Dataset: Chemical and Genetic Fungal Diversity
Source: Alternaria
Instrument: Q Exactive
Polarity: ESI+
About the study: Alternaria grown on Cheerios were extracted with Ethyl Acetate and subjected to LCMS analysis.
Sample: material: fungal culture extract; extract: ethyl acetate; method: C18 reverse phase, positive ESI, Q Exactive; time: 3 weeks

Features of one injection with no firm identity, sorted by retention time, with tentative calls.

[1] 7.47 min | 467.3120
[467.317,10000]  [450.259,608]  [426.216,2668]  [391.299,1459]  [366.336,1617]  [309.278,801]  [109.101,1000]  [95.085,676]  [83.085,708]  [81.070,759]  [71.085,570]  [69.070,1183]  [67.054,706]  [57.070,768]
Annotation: Low-mass fragments fit 109.101 C8H13+, 95.085 C7H11+, 83.085 C6H11+, 81.070 C6H9+, 71.085 C5H11+, 69.070 C5H9+, 67.054 C5H7+, 57.070 C4H9+.

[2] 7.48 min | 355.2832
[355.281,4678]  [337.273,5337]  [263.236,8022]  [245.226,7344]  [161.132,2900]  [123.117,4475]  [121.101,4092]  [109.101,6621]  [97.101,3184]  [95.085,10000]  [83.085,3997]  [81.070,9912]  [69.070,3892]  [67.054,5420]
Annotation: Ion C21H39O4+, likely [M+H]+ of C21H38O4; structure open. (p = 0.97).
Peak formulas, by exact mass: 67.054 C5H7+; 69.070 C5H9+; 81.070 C6H9+; 83.085 C6H11+; 95.085 C7H11+; 97.101 C7H13+; 109.101 C8H13+; 123.117 C9H15+; 161.132 C12H17+; 245.226 C18H29+; 263.236 C18H31O+ (C3H8O3 lost); 337.273 C21H37O3+ (H2O lost); 355.281 precursor

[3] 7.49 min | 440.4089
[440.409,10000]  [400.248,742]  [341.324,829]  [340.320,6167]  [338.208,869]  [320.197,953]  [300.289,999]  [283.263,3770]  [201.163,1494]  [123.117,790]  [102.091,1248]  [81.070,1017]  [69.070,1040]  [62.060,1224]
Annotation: Ion C27H54NO3+, likely [M+H]+ of C27H53NO3; structure open. (p = 0.90).
Peak formulas, by exact mass: 62.060 C2H8NO+; 69.070 C5H9+; 81.070 C6H9+; 102.091 C5H12NO+; 123.117 C9H15+; 201.163 C15H21+; 283.263 C18H35O2+; 300.289 C18H38NO2+; 340.320 C21H42NO2+; 440.409 precursor
Candidates for C27H53NO3 [M+H]+, with the chance of each: CCCCCCCCCCCCCCCC(=O)OCCN1C(C)(C)CC(O)CC1(C)C (in silico): 20%; something else: 80%

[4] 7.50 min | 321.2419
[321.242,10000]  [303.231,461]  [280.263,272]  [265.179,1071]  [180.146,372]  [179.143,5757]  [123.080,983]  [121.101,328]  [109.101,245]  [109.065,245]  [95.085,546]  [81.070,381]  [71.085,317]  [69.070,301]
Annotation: Tentatively the lipid FA 20:4;O (C20H32O3, [M+H]+). (p = 0.52).
Peak formulas, by exact mass: 69.070 C5H9+; 71.085 C5H11+; 81.070 C6H9+; 95.085 C7H11+; 109.065 C7H9O+; 109.101 C8H13+; 123.080 C8H11O+; 179.143 C12H19O+; 265.179 C16H25O3+ (C4H8 lost); 303.231 C20H31O2+ (H2O lost); 321.242 precursor

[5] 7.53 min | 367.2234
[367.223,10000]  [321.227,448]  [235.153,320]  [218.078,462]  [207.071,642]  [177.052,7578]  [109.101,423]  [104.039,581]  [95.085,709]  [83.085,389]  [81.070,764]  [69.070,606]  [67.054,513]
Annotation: Low-mass fragments fit 109.101 C8H13+, 95.085 C7H11+, 83.085 C6H11+, 81.070 C6H9+, 69.070 C5H9+, 67.054 C5H7+.

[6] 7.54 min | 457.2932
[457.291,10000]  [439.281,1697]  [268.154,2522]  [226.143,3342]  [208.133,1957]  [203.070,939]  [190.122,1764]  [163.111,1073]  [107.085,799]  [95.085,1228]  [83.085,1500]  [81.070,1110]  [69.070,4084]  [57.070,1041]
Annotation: Low-mass fragments fit 163.111 C11H15O+, 107.085 C8H11+, 95.085 C7H11+, 83.085 C6H11+, 81.070 C6H9+, 69.070 C5H9+, 57.070 C4H9+.

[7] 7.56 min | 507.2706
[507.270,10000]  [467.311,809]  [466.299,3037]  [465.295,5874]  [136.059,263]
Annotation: Composition C29H40NaO6+; not identified further. This ion alone may not settle the call.

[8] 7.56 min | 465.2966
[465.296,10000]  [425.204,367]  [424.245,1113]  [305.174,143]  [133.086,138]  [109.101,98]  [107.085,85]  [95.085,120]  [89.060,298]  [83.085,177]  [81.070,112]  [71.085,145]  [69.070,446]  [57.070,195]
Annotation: Ion C23H46O7P+, likely [M+H]+ of C23H45O7P; structure open. Likely class: Glycerophospholipids. This scan alone may not settle the call. (p = 0.89).
Peak formulas, by exact mass: 57.070 C4H9+; 69.070 C5H9+; 71.085 C5H11+; 81.070 C6H9+; 83.085 C6H11+; 89.060 C4H9O2+; 95.085 C7H11+; 107.085 C8H11+; 109.101 C8H13+; 133.086 C6H13O3+; 465.296 precursor
Candidates for C23H45O7P [M+H]+, with the chance of each: CCCCCCCCC=CCCCCCCCC(=O)OCC(O)COP(=O)(O)OCC: 19%; CCCCCCCCC=CCCCCCCCC(=O)OCC(O)COP(=O)(OC)OC: 4%; something else: 77%

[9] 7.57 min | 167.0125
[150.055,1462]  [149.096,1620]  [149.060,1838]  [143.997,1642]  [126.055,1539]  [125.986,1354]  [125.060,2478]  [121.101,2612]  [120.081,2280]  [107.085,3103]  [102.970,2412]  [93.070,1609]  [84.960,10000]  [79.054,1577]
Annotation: No annotation.

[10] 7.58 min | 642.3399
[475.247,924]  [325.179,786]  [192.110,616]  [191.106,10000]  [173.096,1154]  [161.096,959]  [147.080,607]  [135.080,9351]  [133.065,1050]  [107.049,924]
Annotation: [M+NH4]+ of C39H44O7, probably CC(C)(c1ccc(OCC(O)COc2ccc(C(C)(C)c3ccc(OCC4CO4)cc3)cc2)cc1)c1ccc(OCC2CO2)cc1. Likely class: Benzene and substituted derivatives. (p = 0.70).
Peak formulas, by exact mass: 107.049 C7H7O+; 133.065 C9H9O+; 135.080 C9H11O+; 147.080 C10H11O+; 161.096 C11H13O+; 173.096 C12H13O+; 191.106 C12H15O2+ (*C(C)(C)c1ccc(OCC2CO2)cc1); 325.179 C21H25O3+; 475.247 C30H35O5+
Candidates for C39H44O7 [M+NH4]+, with the chance of each: CC(C)(c1ccc(OCC(O)COc2ccc(C(C)(C)c3ccc(OCC4CO4)cc3)cc2)cc1)c1ccc(OCC2CO2)cc1: 70%; something else: 30%

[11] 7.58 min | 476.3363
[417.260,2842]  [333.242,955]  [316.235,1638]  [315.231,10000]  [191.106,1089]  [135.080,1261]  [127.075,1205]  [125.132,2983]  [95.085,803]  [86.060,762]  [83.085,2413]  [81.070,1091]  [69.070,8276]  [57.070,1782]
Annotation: Ion formula probably C28H46NO5+. (p = 0.79).
Peak formulas, by exact mass: 57.070 C4H9+; 69.070 C5H9+; 81.070 C6H9+; 83.085 C6H11+; 95.085 C7H11+; 125.132 C9H17+; 127.075 C7H11O2+; 135.080 C9H11O+; 191.106 C12H15O2+; 315.231 C21H31O2+; 333.242 C21H33O3+

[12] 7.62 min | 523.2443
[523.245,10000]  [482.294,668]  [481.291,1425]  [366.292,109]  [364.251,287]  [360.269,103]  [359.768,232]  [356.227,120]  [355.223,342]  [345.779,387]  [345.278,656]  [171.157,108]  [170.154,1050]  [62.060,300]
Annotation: Composition C29H40KO6+; not identified further. This ion alone may not settle the call.

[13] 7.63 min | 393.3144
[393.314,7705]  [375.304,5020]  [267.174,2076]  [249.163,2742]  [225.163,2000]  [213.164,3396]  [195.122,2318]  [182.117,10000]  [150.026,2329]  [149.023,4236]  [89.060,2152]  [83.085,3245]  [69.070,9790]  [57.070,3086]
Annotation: Composition C28H41O+; not identified further. Likely class: Steroids and steroid derivatives. (p = 0.96).
Peak formulas, by exact mass: 57.070 C4H9+; 69.070 C5H9+; 83.085 C6H11+; 213.164 C16H21+; 225.163 C17H21+; 249.163 C19H21+; 267.174 C19H23O+; 375.304 C28H39+ (H2O lost); 393.314 precursor

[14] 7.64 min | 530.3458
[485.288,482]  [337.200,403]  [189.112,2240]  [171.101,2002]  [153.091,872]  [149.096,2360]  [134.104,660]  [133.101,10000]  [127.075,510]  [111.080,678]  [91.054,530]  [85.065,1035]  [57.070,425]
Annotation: Ion C31H48NO6+, likely [M+NH4]+ of C31H44O6; structure open. Likely class: Benzene and substituted derivatives. (p = 0.90).
Peak formulas, by exact mass: 57.070 C4H9+; 85.065 C5H9O+; 91.054 C7H7+; 111.080 C7H11O+; 127.075 C7H11O2+; 133.101 C10H13+; 149.096 C10H13O+; 153.091 C9H13O2+; 171.101 C9H15O3+; 189.112 C9H17O4+; 337.200 C19H29O5+; 485.288 C29H41O6+ (C2H7N lost)

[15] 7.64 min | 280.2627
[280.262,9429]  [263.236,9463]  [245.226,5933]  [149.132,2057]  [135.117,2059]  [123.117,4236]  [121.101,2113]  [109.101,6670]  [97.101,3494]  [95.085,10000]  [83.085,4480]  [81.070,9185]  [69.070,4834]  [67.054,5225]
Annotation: Tentatively the lipid FA 18:2 amide (C18H33NO, [M+H]+). (p = 0.66).
Peak formulas, by exact mass: 67.054 C5H7+; 69.070 C5H9+; 81.070 C6H9+; 83.085 C6H11+; 95.085 C7H11+; 97.101 C7H13+; 109.101 C8H13+; 123.117 C9H15+; 135.117 C10H15+; 149.132 C11H17+; 245.226 C18H29+ (H2O + NH3 lost); 263.236 C18H31O+ (NH3 lost); 280.262 precursor

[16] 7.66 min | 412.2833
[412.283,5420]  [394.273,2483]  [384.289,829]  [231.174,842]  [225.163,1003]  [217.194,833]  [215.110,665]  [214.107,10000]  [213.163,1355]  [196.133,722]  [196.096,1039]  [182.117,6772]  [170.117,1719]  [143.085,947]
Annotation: Composition C26H38NO3+; not identified further. Likely class: Prenol lipids. (p = 0.99).
Peak formulas, by exact mass: 143.085 C11H11+; 170.117 C9H16NO2+; 182.117 C10H16NO2+; 196.096 C10H14NO3+; 196.133 C11H18NO2+; 213.163 C16H21+; 217.194 C16H25+; 225.163 C17H21+; 231.174 C16H23O+; 384.289 C25H38NO2+ (CO lost); 394.273 C26H36NO2+ (H2O lost); 412.283 precursor

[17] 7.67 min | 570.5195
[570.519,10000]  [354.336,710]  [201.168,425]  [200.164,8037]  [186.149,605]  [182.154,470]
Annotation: Tentative formulas, best first: C33H68N3O4+ 0.16.

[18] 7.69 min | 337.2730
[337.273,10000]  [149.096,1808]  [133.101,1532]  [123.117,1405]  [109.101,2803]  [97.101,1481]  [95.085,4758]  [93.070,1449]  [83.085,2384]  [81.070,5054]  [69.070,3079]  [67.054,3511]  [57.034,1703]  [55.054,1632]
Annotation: Tentatively the lipid MG 18:2 (C21H38O4, [M+H-H2O]+). (p = 0.69).
Peak formulas, by exact mass: 55.054 C4H7+; 57.034 C3H5O+; 67.054 C5H7+; 69.070 C5H9+; 81.070 C6H9+; 83.085 C6H11+; 93.070 C7H9+; 95.085 C7H11+; 97.101 C7H13+; 109.101 C8H13+; 123.117 C9H15+; 133.101 C10H13+; 149.096 C10H13O+; 337.273 precursor

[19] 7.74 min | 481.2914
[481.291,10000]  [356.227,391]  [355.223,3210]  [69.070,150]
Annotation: Ion C28H42NaO5+, likely [M+Na]+ of C28H42O5; structure open. Likely class: Prenol lipids. (p = 0.83).
Peak formulas, by exact mass: 69.070 C5H9+; 355.223 C21H32NaO3+; 481.291 precursor
Candidates for C28H42O5 [M+Na]+, with the chance of each: Chaxine B, CC(C)C(C)C=CC(C)C1CCC2C(=CC(=O)OC3(C)CCC(O)CC3=O)C(=O)CCC21C: 30%; CC(C)C(C)C=CC(C)C1CCC2C(=CC(=O)OC3CCC(C)(O)C(=O)C3)C(=O)CCC21C: 5%; something else: 65%

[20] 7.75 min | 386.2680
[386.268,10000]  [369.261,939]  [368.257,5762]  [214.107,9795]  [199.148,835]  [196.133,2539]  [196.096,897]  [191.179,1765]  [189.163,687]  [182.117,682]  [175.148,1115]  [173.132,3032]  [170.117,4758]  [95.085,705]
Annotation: Ion C24H36NO3+, likely [M+H]+ of C24H35NO3; structure open. (p = 0.92).
Peak formulas, by exact mass: 95.085 C7H11+; 170.117 C9H16NO2+; 173.132 C13H17+; 175.148 C13H19+; 182.117 C10H16NO2+; 189.163 C14H21+; 191.179 C14H23+; 196.096 C10H14NO3+; 196.133 C11H18NO2+; 199.148 C15H19+; 368.257 C24H34NO2+ (H2O lost); 386.268 precursor

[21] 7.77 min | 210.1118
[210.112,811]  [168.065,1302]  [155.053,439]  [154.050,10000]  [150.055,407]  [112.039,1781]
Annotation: Ion C11H16NO3+, likely [M+H]+ of C11H15NO3; structure open. (p = 0.88).
Peak formulas, by exact mass: 112.039 C5H6NO2+ (C6H10O lost); 150.055 C8H8NO2+ (C3H8O lost); 154.050 C7H8NO3+ (C4H8 lost); 168.065 C8H10NO3+ (C3H6 lost); 210.112 precursor

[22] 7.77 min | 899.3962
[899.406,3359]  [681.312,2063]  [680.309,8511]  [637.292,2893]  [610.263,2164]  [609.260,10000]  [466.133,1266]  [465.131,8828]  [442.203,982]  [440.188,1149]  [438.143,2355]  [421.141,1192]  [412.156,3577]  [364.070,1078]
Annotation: Unknown.

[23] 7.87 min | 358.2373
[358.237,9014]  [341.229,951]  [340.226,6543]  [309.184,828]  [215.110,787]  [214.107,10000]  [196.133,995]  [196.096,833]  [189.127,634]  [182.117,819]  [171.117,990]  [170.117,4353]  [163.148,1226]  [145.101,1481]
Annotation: Losses from the precursor: H2O to 340.226. Low-mass fragments fit 171.117 C13H15+, 170.117 C9H16NO2+, 163.148 C12H19+, 145.101 C11H13+.

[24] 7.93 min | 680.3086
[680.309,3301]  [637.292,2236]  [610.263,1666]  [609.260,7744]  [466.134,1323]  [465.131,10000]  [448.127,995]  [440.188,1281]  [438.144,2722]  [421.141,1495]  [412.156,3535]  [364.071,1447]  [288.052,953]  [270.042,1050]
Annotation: No confident match or formula.

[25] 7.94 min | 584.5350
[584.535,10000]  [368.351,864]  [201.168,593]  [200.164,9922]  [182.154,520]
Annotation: Ion formula probably C34H70N3O4+. This ion alone may not settle the call. (p = 0.64).
Peak formulas, by exact mass: 182.154 C11H20NO+; 200.164 C11H22NO2+; 368.351 C23H46NO2+; 584.535 precursor

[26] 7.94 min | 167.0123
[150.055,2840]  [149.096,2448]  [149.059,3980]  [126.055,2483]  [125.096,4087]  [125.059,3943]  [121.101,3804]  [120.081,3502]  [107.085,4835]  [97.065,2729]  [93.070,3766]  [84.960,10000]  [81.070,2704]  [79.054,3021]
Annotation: Not annotated.

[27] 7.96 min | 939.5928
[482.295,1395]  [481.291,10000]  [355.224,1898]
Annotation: Ion C56H84NaO10+, likely [2M+Na]+ of C28H42O5; structure open. Likely class: Prenol lipids. This ion alone may not settle the call. (p = 0.90).
Peak formulas, by exact mass: 355.224 C21H32NaO3+; 481.291 C28H42NaO5+

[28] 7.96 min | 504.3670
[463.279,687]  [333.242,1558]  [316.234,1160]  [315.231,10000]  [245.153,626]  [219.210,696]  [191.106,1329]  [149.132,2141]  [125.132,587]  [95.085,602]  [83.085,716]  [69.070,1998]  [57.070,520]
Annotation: Ion C30H50NO5+, likely [M+NH4]+ of C30H46O5; structure open. (p = 0.89).
Peak formulas, by exact mass: 57.070 C4H9+; 69.070 C5H9+; 83.085 C6H11+; 95.085 C7H11+; 125.132 C9H17+; 149.132 C11H17+; 191.106 C12H15O2+; 219.210 C16H27+; 245.153 C16H21O2+; 315.231 C21H31O2+; 333.242 C21H33O3+

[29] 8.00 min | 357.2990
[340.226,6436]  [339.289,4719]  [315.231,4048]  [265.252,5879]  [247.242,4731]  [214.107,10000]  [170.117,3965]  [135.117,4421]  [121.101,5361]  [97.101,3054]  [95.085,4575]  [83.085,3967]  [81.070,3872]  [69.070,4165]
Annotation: Composition C21H41O4+; not identified further. Likely class: Glycerolipids. (p = 1.00).
Peak formulas, by exact mass: 69.070 C5H9+; 81.070 C6H9+; 83.085 C6H11+; 95.085 C7H11+; 97.101 C7H13+; 135.117 C10H15+; 247.242 C18H31+; 265.252 C18H33O+ (C3H8O3 lost); 339.289 C21H39O3+ (H2O lost)
